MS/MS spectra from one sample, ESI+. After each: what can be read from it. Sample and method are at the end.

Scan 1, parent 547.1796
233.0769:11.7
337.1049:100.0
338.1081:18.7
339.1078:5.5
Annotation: Ranked ion formulas (unconfirmed): C22H31N2O14+ (score 0.09, explains 84%). Eluted at 0.9 min.

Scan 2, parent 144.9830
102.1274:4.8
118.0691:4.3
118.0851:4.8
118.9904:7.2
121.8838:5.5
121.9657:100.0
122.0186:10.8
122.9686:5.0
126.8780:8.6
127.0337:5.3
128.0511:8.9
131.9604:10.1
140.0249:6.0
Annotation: Best ion formula, uncertain: C5H2N2NaS+. The call may need more than this one scan. Much of the strong signal is not assigned to this ion. Eluted at 0.9 min.

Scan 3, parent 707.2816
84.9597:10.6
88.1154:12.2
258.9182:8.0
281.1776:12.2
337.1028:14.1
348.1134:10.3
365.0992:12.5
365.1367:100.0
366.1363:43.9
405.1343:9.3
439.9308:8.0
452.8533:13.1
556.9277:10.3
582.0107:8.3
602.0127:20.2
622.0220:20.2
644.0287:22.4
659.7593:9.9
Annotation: [2M+Na]+ of C20H22O5; a weak lead is Di(propylene glycol) dibenzoate, CC(COCC(C)OC(=O)c1ccccc1)OC(=O)c1ccccc1 or something close to it. Another ion of the same compound would help confirm this. (p = 0.62). Eluted at 0.9 min.

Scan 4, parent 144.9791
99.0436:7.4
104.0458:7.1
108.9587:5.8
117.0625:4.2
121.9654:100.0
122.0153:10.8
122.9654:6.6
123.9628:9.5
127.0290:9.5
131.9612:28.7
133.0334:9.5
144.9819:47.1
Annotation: Reads as inorganic or metal-containing ion. (p = 0.80). Eluted at 1.5 min.

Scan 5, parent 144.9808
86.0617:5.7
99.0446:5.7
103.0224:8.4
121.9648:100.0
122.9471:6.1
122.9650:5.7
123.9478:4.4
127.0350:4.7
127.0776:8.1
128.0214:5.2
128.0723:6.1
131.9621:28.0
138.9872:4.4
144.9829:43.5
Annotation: Reads as inorganic or metal-containing ion. (p = 0.80). Eluted at 1.6 min.

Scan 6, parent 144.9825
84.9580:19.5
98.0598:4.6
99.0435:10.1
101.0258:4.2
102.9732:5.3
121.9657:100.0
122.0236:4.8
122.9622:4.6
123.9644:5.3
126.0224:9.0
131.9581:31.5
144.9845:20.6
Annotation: Reads as inorganic or metal-containing ion. (p = 0.80). Eluted at 1.8 min.

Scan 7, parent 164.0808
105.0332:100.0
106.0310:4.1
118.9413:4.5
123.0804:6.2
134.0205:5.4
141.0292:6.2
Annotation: Ranked ion formulas (unconfirmed): C8H10N3O+ (score 0.18, explains 58%). Eluted at 1.8 min.

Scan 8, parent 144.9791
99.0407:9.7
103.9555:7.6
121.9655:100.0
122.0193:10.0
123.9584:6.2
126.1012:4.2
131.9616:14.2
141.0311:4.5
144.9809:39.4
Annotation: Reads as inorganic or metal-containing ion. (p = 0.80). Eluted at 2.2 min.

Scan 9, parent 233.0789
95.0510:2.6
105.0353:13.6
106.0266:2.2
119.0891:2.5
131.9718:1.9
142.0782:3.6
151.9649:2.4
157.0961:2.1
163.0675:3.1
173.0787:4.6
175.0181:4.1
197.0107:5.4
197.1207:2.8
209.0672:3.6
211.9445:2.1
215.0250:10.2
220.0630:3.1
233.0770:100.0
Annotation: Best ion formula, uncertain: C11H14NaO4+. Another ion of the same compound would help confirm this. Eluted at 2.2 min.

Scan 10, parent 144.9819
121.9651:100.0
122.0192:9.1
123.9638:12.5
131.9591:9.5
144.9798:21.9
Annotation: Reads as inorganic or metal-containing ion. (p = 0.80). Eluted at 2.3 min.

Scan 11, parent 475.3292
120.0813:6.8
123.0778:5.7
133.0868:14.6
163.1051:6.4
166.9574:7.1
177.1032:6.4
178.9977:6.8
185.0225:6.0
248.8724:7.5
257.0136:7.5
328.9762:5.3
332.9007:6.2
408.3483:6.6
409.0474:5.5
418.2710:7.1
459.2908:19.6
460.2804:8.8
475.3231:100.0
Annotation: Fragments with one fitting formula: 120.0813 C8H10N+. Possible markers: 120.0813 (phenylalanine immonium). Eluted at 2.5 min.

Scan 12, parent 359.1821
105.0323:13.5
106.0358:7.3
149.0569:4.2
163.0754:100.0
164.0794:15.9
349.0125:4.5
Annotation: Ranked ion formulas (unconfirmed): C16H27N2O7+ (score 0.13, explains 51%). Eluted at 2.9 min.

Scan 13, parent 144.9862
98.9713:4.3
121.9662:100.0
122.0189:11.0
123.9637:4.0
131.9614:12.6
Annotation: Best ion formula, uncertain: C5H2N2NaS+. Much of the strong signal is not assigned to this ion. Eluted at 3.0 min.

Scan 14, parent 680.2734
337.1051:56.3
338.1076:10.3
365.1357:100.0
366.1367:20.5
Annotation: Ranked ion formulas (unconfirmed): C29H46NO17+ (score 0.13, explains 97%). Eluted at 3.2 min.

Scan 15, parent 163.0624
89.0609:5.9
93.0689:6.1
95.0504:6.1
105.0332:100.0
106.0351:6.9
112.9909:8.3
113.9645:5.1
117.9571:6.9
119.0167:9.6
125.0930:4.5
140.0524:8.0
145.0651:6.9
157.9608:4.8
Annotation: Ranked ion formulas (unconfirmed): C7H7N4O+ (score 0.31, explains 31%). Fragments with one fitting formula: 95.0504 C6H7O+, 89.0609 C4H9O2+. Eluted at 3.2 min.

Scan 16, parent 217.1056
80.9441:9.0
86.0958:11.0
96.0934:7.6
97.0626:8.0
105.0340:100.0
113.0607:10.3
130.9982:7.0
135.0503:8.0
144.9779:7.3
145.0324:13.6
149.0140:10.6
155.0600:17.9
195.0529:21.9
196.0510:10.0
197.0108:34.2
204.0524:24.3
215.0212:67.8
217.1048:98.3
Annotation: Fragments with one fitting formula: 86.0958 C5H12N+. Eluted at 3.4 min.

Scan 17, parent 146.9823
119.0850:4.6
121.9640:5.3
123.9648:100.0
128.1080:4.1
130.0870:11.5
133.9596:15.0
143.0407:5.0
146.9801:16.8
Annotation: Reads as inorganic or metal-containing ion. (p = 0.80). Eluted at 3.7 min.

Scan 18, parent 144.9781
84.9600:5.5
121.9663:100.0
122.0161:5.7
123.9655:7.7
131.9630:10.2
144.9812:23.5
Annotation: Reads as inorganic or metal-containing ion. (p = 0.80). Eluted at 3.7 min.

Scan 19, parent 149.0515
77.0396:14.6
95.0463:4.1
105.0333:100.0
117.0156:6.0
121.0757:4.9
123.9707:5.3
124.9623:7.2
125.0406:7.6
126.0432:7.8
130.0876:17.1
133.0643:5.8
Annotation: Unassigned. Eluted at 4.5 min.

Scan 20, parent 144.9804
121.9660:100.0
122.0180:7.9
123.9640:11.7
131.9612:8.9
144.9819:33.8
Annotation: Reads as inorganic or metal-containing ion. (p = 0.80). Eluted at 5.2 min.

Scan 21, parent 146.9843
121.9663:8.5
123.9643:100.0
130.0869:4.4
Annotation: Reads as inorganic or metal-containing ion. (p = 0.80). Eluted at 5.4 min.

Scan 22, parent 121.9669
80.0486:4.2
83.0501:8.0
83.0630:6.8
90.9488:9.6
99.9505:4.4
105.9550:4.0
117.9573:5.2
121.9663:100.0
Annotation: Reads as inorganic or metal-containing ion. A better scan would help confirm this. (p = 0.68). Eluted at 5.5 min.

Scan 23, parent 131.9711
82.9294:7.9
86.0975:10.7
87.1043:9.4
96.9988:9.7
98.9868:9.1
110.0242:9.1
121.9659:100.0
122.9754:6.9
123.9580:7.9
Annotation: Unknown. Eluted at 6.3 min.

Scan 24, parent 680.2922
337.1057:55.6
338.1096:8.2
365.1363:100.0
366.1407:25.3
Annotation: Ranked ion formulas (unconfirmed): C33H46NO14+ (score 0.19, explains 82%). Eluted at 6.8 min.

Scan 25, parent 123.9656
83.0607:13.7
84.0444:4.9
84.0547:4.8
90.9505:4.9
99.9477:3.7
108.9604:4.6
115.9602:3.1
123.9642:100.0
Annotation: Unassigned. Eluted at 7.1 min.

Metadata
Mass spectrometer: impact
Study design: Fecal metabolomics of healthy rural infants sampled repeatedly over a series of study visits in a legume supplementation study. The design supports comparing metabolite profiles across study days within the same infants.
Run type: blank
Method: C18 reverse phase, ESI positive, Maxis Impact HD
Project: Malawi Legume Study
